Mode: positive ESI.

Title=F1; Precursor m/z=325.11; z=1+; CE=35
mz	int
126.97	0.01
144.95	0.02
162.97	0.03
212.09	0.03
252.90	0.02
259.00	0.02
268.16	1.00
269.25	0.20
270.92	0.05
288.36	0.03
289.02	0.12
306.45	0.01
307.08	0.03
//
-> Best ion formula, uncertain: C12H21O10+. This spectrum alone may not be enough to confirm it. Observed at 32.4 min.

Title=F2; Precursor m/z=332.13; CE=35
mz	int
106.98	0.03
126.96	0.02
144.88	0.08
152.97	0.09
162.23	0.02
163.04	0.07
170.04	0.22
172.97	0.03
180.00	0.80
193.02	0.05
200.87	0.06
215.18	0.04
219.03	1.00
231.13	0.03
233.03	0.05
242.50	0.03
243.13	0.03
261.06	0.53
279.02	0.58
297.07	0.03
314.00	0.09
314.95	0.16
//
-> Best ion formula, uncertain: C14H22NO8+. This spectrum alone may not be enough to confirm it. Observed at 31.5 min.

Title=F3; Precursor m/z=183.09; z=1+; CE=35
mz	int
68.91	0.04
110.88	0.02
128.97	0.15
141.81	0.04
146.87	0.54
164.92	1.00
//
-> Best ion formula, uncertain: C6H15O6+. This spectrum alone may not be enough to confirm it. Observed at 31.6 min.

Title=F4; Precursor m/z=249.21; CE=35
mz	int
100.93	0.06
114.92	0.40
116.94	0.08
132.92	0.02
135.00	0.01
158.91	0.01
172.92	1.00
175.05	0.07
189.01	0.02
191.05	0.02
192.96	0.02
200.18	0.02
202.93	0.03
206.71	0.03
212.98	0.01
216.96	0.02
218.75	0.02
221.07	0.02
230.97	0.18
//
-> Best ion formula, uncertain: C13H29O4+. This spectrum alone may not be enough to confirm it. Observed at 32.4 min.

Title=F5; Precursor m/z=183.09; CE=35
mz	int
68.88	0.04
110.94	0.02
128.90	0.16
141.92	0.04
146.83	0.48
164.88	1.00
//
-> Best ion formula, uncertain: C6H15O6+. This spectrum alone may not be enough to confirm it. Observed at 31.1 min.

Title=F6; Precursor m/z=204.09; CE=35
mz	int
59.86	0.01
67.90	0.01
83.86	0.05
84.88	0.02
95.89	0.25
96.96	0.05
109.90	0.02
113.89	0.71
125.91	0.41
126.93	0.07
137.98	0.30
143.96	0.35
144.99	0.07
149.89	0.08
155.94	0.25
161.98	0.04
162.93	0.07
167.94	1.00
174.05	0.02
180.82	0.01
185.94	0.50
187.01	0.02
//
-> Best ion formula, uncertain: C8H14NO5+. This spectrum alone may not be enough to confirm it. Observed at 32.3 min.

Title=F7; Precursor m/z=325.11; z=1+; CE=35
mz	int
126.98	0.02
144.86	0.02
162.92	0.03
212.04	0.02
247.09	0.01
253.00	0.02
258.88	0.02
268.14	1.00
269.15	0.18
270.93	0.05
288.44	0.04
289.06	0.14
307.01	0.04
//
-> Best ion formula, uncertain: C12H21O10+. This spectrum alone may not be enough to confirm it. Observed at 31.0 min.

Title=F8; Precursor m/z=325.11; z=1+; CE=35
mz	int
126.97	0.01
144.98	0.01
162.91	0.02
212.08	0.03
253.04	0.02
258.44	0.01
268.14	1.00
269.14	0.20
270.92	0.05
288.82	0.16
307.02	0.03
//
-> Best ion formula, uncertain: C12H21O10+. This spectrum alone may not be enough to confirm it. Observed at 32.1 min.

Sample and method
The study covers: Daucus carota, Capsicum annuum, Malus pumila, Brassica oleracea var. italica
MS platform: LTQ-FT (Thermo Fisher Scientific)
Sample metadata: organism: Malus pumila; isolate: KDRI2022_SE62_KP001; tissue: fruit
Title: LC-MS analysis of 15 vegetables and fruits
